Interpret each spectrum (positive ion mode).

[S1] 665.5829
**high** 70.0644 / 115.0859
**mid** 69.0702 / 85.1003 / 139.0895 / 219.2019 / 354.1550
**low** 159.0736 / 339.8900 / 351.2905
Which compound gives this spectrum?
[M+H]+ of C40H76N2O5; a weak lead is CCCCCCCCCC=CCCCCCCCCCC(=O)OC(CCCCCC)CCCCCCC(=O)NC(CCCN)C(=O)O or something close to it. Class: Carboxylic acids and derivatives. Confidence 0.52. tR 29.9 min.
Peak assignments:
69.0702 C5H9+
70.0644 C4H8N+
85.1003 C6H13+
115.0859 C5H11N2O+
351.2905 C22H39O3+

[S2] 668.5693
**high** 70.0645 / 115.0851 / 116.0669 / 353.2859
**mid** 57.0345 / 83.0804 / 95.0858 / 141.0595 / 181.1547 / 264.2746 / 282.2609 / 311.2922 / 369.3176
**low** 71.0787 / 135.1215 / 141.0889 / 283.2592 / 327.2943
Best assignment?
Ion C39H75N2O6+, likely [M+H]+ of C39H74N2O6; structure open. Class: Carboxylic acids and derivatives. The selected precursor is its M+1 isotope peak. Confidence 0.79. tR 29.9 min.

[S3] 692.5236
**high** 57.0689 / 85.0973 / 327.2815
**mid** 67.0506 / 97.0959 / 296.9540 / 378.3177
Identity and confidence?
Tentative composition C37H75NO8P+. Confidence 0.58. tR 29.9 min.
Peak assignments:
57.0689 C4H9+

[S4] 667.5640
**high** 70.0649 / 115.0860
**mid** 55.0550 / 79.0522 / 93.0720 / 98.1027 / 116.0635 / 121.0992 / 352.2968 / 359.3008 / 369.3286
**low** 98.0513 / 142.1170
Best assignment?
Ion C39H75N2O6+, likely [M+H]+ of C39H74N2O6; structure open. Class: Carboxylic acids and derivatives. A better scan would help confirm this. Confidence 0.82. tR 30.0 min.
Peak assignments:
55.0550 C4H7+
70.0649 C4H8N+
79.0522 C6H7+
115.0860 C5H11N2O+
121.0992 C9H13+

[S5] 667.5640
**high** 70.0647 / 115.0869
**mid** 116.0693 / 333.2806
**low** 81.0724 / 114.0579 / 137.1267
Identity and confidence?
Tentative composition C39H75N2O6+. Class: Carboxylic acids and derivatives. Confidence 0.88. tR 30.0 min.
Peak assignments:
70.0647 C4H8N+
115.0869 C5H11N2O+
116.0693 C5H10NO2+
333.2806 C22H37O2+

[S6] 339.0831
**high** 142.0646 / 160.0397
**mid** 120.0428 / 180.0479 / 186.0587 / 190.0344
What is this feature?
Formula candidates: C14H15N2O8+ (score 0.47, explains 100%). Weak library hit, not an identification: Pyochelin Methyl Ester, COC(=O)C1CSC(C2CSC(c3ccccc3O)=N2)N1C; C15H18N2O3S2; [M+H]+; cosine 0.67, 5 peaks. tR 30.0 min.

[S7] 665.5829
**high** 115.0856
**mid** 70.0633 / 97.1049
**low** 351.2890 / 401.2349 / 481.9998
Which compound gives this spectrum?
[M+H]+ of C40H76N2O5; a weak lead is CCCCCCCCCC=CCCCCCCCCCC(=O)OC(CCCCCC)CCCCCCC(=O)NC(CCCN)C(=O)O or something close to it. Class: Carboxylic acids and derivatives. Confidence 0.53. tR 30.1 min.
Peak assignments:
70.0633 C4H8N+
115.0856 C5H11N2O+

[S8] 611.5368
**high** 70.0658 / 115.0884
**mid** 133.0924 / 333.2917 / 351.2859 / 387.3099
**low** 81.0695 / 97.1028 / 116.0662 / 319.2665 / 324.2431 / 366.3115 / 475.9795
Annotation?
Tentative composition C36H71N2O5+. Some main peaks are unassigned, so the spectrum may be mixed. tR 30.2 min.

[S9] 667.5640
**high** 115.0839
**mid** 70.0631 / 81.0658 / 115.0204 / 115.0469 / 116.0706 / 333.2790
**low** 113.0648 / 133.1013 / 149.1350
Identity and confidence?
Low-mass fragments fit 116.0706 C5H10NO2+, 70.0631 C4H8N+. Often a marker: 70.0631 (proline immonium); isomers are possible. No formula scored well. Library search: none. tR 30.4 min.

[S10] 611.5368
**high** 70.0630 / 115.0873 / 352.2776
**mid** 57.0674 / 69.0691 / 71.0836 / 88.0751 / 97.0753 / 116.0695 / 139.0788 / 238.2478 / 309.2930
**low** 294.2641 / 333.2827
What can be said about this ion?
Tentative composition C36H71N2O5+. Class: Carboxylic acids and derivatives. Confidence 0.56. tR 30.4 min.
Chance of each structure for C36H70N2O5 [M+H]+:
5-amino-2-(9-decanoyloxyhenicosanoylamino)pentanoic acid, CCCCCCCCCCCCC(CCCCCCCC(=O)NC(CCCN)C(=O)O)OC(=O)CCCCCCCCC 0.17
5-amino-2-(9-undecanoyloxyicosanoylamino)pentanoic acid, CCCCCCCCCCCC(CCCCCCCC(=O)NC(CCCN)C(=O)O)OC(=O)CCCCCCCCCC 0.08
5-amino-2-(9-dodecanoyloxynonadecanoylamino)pentanoic acid, CCCCCCCCCCCC(=O)OC(CCCCCCCCCC)CCCCCCCC(=O)NC(CCCN)C(=O)O 0.08
5-amino-2-(7-henicosanoyloxydecanoylamino)pentanoic acid, CCCCCCCCCCCCCCCCCCCCC(=O)OC(CCC)CCCCCC(=O)NC(CCCN)C(=O)O 0.05
5-amino-2-(9-tridecanoyloxyoctadecanoylamino)pentanoic acid, CCCCCCCCCCCCC(=O)OC(CCCCCCCCC)CCCCCCCC(=O)NC(CCCN)C(=O)O 0.03
not listed 0.59
Peak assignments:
69.0691 C5H9+
71.0836 C5H11+
88.0751 C4H10NO+
97.0753 C5H9N2+
115.0873 C5H11N2O+
116.0695 C5H10NO2+
309.2930 C19H37N2O+

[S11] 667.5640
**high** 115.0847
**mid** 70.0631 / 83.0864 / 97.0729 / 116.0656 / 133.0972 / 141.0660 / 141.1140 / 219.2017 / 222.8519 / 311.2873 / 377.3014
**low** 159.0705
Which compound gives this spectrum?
Low-mass fragments fit 115.0847 C5H11N2O+, 83.0864 C6H11+. No formula scored well. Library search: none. tR 30.4 min.

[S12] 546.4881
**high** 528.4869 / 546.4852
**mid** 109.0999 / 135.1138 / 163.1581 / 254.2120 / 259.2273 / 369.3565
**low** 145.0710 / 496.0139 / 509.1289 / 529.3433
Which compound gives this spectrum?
Tentative composition C35H64NO3+. tR 30.5 min.

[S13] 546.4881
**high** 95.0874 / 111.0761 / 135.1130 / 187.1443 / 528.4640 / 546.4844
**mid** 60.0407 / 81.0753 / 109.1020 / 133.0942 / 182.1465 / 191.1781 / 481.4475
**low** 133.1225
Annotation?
Low-mass fragments fit 133.1225 C7H17O2+, 109.1020 C8H13+. No formula scored well. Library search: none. tR 30.5 min.

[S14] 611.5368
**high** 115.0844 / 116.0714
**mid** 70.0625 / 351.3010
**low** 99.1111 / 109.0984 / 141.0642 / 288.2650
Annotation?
Tentative composition C36H71N2O5+. A better scan would help confirm this. tR 30.6 min.

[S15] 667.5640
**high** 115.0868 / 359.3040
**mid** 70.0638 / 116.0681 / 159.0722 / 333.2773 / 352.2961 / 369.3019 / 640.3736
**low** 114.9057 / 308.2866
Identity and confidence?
Low-mass fragments fit 115.0868 C5H11N2O+, 70.0638 C4H8N+. Often a marker: 70.0638 (proline immonium); isomers are possible. No formula scored well. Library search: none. tR 30.6 min.

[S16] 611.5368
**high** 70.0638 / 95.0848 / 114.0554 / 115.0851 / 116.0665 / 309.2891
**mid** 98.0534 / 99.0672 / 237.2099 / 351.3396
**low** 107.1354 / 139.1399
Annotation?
[M+H]+ of C36H70N2O5; a weak lead is 5-amino-2-(9-decanoyloxyhenicosanoylamino)pentanoic acid, CCCCCCCCCCCCC(CCCCCCCC(=O)NC(CCCN)C(=O)O)OC(=O)CCCCCCCCC or something close to it. Class: Carboxylic acids and derivatives. Confidence 0.51. tR 30.8 min.
Chance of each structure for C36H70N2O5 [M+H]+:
5-amino-2-(9-decanoyloxyhenicosanoylamino)pentanoic acid, CCCCCCCCCCCCC(CCCCCCCC(=O)NC(CCCN)C(=O)O)OC(=O)CCCCCCCCC 0.30
5-amino-2-(7-henicosanoyloxydecanoylamino)pentanoic acid, CCCCCCCCCCCCCCCCCCCCC(=O)OC(CCC)CCCCCC(=O)NC(CCCN)C(=O)O 0.12
5-amino-2-(9-undecanoyloxyicosanoylamino)pentanoic acid, CCCCCCCCCCCC(CCCCCCCC(=O)NC(CCCN)C(=O)O)OC(=O)CCCCCCCCCC 0.09
CCCCCCCCCCCCCCCC(=O)OC(CCCCCCC)CCCCCCC(=O)NC(CCCN)C(=O)O 0.04
CCCCCCCCCCCCCCCCC(=O)OC(CCCCCC)CCCCCCC(=O)NC(CCCN)C(=O)O 0.04
not listed 0.41
Peak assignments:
70.0638 C4H8N+
95.0848 C7H11+
114.0554 C5H8NO2+
115.0851 C5H11N2O+
309.2891 C19H37N2O+
351.3396 C22H43N2O+

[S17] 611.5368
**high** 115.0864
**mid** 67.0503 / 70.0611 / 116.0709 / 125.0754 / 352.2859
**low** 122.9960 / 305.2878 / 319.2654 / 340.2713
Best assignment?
Likely NAOrn 15:0/16:0, CCCCCCCCCCCCCCC(=O)OC(CCCCCCCC)CCCCCCC(=O)NC(CCCN)C(=O)O or a close isomer (C36H70N2O5, [M+H]+). Class: Carboxylic acids and derivatives. Confidence 0.83. tR 31.0 min.
Peak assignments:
115.0864 C5H11N2O+
116.0709 C5H10NO2+
319.2654 C21H35O2+
352.2859 C21H38NO3+

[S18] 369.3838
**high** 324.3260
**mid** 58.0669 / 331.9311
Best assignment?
Ion C23H49N2O+, likely [M+H]+ of C23H48N2O; structure open. Confidence 0.73. tR 31.2 min.
Chance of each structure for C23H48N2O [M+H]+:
Stearamidopropyl dimethylamine, CCCCCCCCCCCCCCCCCC(=O)NCCCN(C)C 0.30
N-[3-(dimethylamino)propyl]-16-methylheptadecanamide, CC(C)CCCCCCCCCCCCCCC(=O)NCCCN(C)C 0.15
N-[1-(dimethylamino)propan-2-yl]octadecanamide, CCCCCCCCCCCCCCCCCC(=O)NC(C)CN(C)C 0.07
not listed 0.48
Peak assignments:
58.0669 C3H8N+
324.3260 C21H42NO+

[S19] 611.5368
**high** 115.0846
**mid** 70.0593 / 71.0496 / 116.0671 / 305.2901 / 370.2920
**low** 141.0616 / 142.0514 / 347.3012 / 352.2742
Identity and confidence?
Ion C36H71N2O5+, likely [M+H]+ of C36H70N2O5; structure open. Class: Carboxylic acids and derivatives. A better scan would help confirm this. Confidence 0.90. tR 31.2 min.
Chance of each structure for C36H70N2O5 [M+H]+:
CCCCCCCCCCCCCCCC(=O)OC(CCCCCCC)CCCCCCC(=O)NC(CCCN)C(=O)O 0.08
CCCCCCCCCCCCCCCC(=O)OC(CCCCCCCCCCCC)CC(=O)NC(CCCN)C(=O)O (in silico) 0.06
not listed 0.86
Peak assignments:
71.0496 C4H7O+
115.0846 C5H11N2O+
142.0514 C6H8NO3+
370.2920 C21H40NO4+

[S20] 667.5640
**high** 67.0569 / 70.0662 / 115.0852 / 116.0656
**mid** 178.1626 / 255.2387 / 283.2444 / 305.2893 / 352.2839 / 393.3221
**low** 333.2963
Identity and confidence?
Low-mass fragments fit 115.0852 C5H11N2O+, 70.0662 C4H8N+. Often a marker: 70.0662 (proline immonium); isomers are possible. No formula scored well. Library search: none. tR 31.2 min.

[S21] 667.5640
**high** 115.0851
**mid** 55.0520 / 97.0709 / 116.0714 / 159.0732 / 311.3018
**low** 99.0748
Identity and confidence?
Low-mass fragments fit 116.0714 C5H10NO2+, 115.0851 C5H11N2O+. No formula scored well. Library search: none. tR 31.3 min.

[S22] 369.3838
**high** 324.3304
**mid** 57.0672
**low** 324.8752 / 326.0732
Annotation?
Ion formula C23H49N2O+; adduct and structure open. A better scan would help confirm this. Some main peaks are unassigned, so the spectrum may be mixed. tR 31.4 min.

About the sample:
Sample origin: Streptomyces sp.
MS platform: 6530A Q-TOF LC/MS
Strain: KL109B
Latitude and longitude as deposited: 18.06 N, 89.48 W
Study: Mexican Actinobacterial Isolates
Repository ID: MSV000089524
